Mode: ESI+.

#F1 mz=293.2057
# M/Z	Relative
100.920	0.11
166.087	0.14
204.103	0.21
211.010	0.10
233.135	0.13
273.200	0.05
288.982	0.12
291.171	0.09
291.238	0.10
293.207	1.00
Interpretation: Best ion formula, uncertain: C16H30NaO3+. This ion alone may not settle the call. It comes off at 358 s.

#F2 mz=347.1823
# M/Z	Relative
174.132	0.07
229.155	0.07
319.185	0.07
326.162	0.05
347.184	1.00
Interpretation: Neutral losses: CO to 319.185. Likely formula C18H28O5 ([M+Na]+, ion C18H28NaO5+). This ion alone may not settle the call. It comes off at 338 s.

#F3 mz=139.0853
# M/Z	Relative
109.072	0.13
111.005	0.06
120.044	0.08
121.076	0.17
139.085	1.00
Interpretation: Neutral losses: H2O to 121.076. The ion is C7H11N2O+. This scan alone may not settle the call. It comes off at 319 s.

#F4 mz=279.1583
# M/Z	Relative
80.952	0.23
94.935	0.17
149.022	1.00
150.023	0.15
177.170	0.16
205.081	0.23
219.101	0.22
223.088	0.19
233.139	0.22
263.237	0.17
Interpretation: Tentatively Dibutyl phthalate, CCCCOC(=O)c1ccccc1C(=O)OCCCC or a related isomer (C16H22O4, [M+H]+). Some main peaks are unassigned, so the spectrum may be mixed. It comes off at 377 s.

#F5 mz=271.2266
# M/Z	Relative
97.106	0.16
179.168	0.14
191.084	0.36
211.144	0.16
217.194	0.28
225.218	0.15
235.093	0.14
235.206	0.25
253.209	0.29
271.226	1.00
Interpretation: Neutral losses: 2 H2O to 235.206, 3 H2O to 217.194. Best ion formula, uncertain: C16H31O3+. This scan alone may not settle the call. It comes off at 351 s.

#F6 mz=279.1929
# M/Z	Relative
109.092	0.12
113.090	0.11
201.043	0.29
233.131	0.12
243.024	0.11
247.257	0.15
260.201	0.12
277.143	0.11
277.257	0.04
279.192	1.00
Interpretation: Best ion formula, uncertain: C20H24N+. The selected precursor is its M+1 isotope peak. It comes off at 330 s.

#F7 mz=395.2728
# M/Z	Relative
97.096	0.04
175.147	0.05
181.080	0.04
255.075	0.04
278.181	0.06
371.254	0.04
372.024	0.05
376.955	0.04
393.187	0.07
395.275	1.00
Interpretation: Best ion formula, uncertain: C21H40NaO5+. This ion alone may not settle the call. It comes off at 372 s.

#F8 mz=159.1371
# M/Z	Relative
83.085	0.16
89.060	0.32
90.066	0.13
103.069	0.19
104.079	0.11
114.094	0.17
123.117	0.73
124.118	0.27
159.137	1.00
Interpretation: Neutral losses: 2 H2O to 123.117. Main product ions: 123.117 C9H15+, 83.085 C6H11+. Best ion formula, uncertain: C9H19O2+. It comes off at 298 s.
Structure candidates for C9H18O2 [M+H]+, most likely first: 6-methyloct-6-ene-2,5-diol, CC=C(C)C(O)CCC(C)O: 12%; 5-ethylhept-4-ene-1,2-diol, CCC(=CCC(O)CO)CC: 4%; other: 84%

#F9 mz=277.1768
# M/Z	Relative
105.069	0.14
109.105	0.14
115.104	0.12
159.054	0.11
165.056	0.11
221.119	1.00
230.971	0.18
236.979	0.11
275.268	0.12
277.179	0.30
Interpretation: Best ion formula, uncertain: C17H25O3+. This scan alone may not settle the call. It comes off at 337 s.

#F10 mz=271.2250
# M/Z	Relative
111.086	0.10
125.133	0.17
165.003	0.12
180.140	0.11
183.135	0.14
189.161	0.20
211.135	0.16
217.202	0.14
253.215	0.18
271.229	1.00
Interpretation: Neutral losses: H2O to 253.215. Best ion formula, uncertain: C16H31O3+. This scan alone may not settle the call. It comes off at 356 s.

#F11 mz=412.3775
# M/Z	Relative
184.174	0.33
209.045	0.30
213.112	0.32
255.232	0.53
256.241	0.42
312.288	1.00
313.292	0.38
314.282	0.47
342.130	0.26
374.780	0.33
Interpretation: Candidate ion formulas, none certain: C25H50NO3+ (score 0.53, explains 52%). If right, neutral C25H49NO3, [M+H]+. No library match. It comes off at 362 s.

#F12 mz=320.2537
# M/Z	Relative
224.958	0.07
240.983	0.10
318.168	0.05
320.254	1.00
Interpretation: Best ion formula, uncertain: C18H35NNaO2+. This ion alone may not settle the call. It comes off at 372 s.

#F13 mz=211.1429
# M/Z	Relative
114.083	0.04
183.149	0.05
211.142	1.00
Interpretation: Neutral losses: CO to 183.149. Likely formula C11H18N2O2 ([M+H]+, ion C11H19N2O2+). Class: Carboxylic acids and derivatives. This scan alone may not settle the call. It comes off at 381 s.
Structure candidates for C11H18N2O2 [M+H]+, most likely first: Cyclo(proline-leucine), CC(C)CC1NC(=O)C2CCCN2C1=O: 30%; CCCCC1NC(=O)C2CCCN2C1=O: 7%; other: 63%

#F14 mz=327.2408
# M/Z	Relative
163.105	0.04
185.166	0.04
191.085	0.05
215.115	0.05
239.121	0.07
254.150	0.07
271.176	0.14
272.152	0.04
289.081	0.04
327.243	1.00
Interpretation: Best ion formula, uncertain: C21H31N2O+. This scan alone may not settle the call. It comes off at 376 s.

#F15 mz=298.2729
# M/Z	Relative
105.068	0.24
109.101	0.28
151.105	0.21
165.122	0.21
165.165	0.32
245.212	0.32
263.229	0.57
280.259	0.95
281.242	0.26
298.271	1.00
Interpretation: Best ion formula, uncertain: C18H36NO2+. Some main peaks are unassigned, so the spectrum may be mixed. It comes off at 372 s.

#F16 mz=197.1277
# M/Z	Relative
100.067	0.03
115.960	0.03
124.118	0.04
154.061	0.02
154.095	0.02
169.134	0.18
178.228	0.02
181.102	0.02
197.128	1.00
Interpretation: Neutral losses: CO to 169.134. The ion is C10H17N2O2+. This scan alone may not settle the call. It comes off at 337 s.

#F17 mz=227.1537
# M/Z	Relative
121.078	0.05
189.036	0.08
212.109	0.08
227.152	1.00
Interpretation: Best ion formula, uncertain: C15H19N2+. This scan alone may not settle the call. It comes off at 305 s.

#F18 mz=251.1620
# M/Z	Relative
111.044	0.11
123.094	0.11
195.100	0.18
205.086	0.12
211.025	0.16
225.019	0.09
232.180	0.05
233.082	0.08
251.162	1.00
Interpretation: Neutral losses: C4H8 to 195.100. Best ion formula, uncertain: C15H23O3+. This scan alone may not settle the call. It comes off at 317 s.

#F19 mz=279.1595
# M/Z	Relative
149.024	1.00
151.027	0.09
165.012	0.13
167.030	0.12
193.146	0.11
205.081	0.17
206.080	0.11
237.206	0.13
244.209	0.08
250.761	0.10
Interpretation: Likely formula C16H22O4 ([M+H]+, ion C16H23O4+). Class: Benzene and substituted derivatives. It comes off at 378 s.
Structure candidates for C16H22O4 [M+H]+, most likely first: Dibutyl phthalate, CCCCOC(=O)c1ccccc1C(=O)OCCCC: 29%; Octyl hydrogen phthalate, CCCCCCCCOC(=O)c1ccccc1C(=O)O: 6%; Diisobutyl phthalate, CC(C)COC(=O)c1ccccc1C(=O)OCC(C)C: 4%; other: 61%

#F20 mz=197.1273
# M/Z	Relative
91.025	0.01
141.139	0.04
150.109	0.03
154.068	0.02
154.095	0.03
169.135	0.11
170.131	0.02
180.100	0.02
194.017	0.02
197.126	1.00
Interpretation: Neutral losses: NH3 to 180.100. Peaks explained: 169.135 C9H17N2O+, 141.139 C8H17N2+. Best ion formula, uncertain: C10H17N2O2+. It comes off at 328 s.

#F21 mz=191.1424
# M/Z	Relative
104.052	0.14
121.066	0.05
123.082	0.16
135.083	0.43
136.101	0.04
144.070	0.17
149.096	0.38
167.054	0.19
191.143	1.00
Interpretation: Neutral losses: C3H6 to 149.096. The ion is C13H19O+. This scan alone may not settle the call. It comes off at 302 s.

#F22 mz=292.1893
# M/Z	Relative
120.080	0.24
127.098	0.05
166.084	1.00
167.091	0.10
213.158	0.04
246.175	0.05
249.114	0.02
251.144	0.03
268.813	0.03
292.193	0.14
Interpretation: The ion is C17H26NO3+. This scan alone may not settle the call. Some main peaks are unassigned, so the spectrum may be mixed. It comes off at 302 s.

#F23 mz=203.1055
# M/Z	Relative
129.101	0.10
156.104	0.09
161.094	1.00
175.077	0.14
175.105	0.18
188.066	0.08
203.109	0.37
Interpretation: Neutral losses: C2H2O to 161.094. The ion is C13H15O2+. This scan alone may not settle the call. Some main peaks are unassigned, so the spectrum may be mixed. It comes off at 365 s.

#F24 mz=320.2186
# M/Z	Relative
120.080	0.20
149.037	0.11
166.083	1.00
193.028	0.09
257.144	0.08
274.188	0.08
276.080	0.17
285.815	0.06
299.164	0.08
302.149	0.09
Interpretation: Tentatively Phe-C10:0, CCCCCCCCCC(=O)NC(Cc1ccccc1)C(=O)O (C19H29NO3, [M+H]+). Some main peaks are unassigned, so the spectrum may be mixed. It comes off at 345 s.

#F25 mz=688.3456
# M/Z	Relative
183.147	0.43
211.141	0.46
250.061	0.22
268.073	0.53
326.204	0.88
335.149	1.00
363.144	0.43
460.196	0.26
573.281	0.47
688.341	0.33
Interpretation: Best ion formula, uncertain: C36H46N7O7+. It comes off at 297 s.

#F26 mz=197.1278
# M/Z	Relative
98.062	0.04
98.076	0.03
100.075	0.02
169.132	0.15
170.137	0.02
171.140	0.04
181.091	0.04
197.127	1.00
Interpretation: Neutral losses: CO to 169.132. Fragment formulas: 169.132 C9H17N2O+, 100.075 C5H10NO+, 98.062 C5H8NO+. Best ion formula, uncertain: C10H17N2O2+. It comes off at 295 s.
Structure candidates for C10H16N2O2 [M+H]+, most likely first: 3-cyclopropyl-6-propan-2-ylpiperazine-2,5-dione, CC(C)C1NC(=O)C(C2CC2)NC1=O: 12%; other: 88%

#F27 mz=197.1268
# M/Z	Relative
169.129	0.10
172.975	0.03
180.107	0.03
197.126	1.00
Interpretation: The ion is C10H17N2O2+. This scan alone may not settle the call. It comes off at 373 s.

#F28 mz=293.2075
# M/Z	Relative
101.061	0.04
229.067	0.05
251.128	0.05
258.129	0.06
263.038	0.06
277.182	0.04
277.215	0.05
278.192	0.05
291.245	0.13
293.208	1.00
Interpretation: Best ion formula, uncertain: C18H29O3+. This scan alone may not settle the call. It comes off at 352 s.

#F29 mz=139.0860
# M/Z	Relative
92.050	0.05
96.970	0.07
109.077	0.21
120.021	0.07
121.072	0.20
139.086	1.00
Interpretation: Assigned ions: 109.077 C6H9N2+, 92.050 C6H6N+. Likely formula C7H10N2O ([M+H]+, ion C7H11N2O+). It comes off at 316 s.

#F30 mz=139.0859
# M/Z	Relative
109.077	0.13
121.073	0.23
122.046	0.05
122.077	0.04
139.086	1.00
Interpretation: The ion is C7H11N2O+. This scan alone may not settle the call. It comes off at 318 s.

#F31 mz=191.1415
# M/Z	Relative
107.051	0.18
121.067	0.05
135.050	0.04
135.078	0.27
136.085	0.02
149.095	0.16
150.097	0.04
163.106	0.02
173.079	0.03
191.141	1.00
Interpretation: Neutral losses: C3H6 to 149.095, C4H8 to 135.078. The ion is C13H19O+. This scan alone may not settle the call. It comes off at 300 s.

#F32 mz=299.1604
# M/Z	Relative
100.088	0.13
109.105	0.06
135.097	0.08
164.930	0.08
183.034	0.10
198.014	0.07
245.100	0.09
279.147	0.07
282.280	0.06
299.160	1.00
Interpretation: Best ion formula, uncertain: C17H24NaO3+. This ion alone may not settle the call. It comes off at 344 s.

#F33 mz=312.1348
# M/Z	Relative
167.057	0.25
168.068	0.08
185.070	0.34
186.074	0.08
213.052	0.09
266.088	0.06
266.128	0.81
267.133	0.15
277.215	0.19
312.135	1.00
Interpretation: Neutral losses: CH2O2 to 266.128. Best ion formula, uncertain: C17H18N3O3+. It comes off at 296 s.

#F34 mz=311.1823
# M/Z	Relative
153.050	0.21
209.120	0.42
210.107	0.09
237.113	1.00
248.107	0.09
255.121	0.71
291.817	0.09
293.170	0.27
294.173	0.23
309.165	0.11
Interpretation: Neutral losses: H2O to 293.170, C4H8 to 255.121. Best ion formula, uncertain: C17H27O5+. This scan alone may not settle the call. It comes off at 292 s.

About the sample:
Source: Staphylococcus warneri
MS platform: maXis
Preparation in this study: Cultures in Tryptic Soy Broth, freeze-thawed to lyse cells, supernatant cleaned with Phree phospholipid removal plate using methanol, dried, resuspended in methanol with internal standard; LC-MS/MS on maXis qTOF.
Sample metadata: material: bacterial culture supernatant extract; setting: healthy human skin isolate; extract: methanol; medium: Tryptic Soy Broth
Project: Staphylococcus healthy skin isolates
Accession: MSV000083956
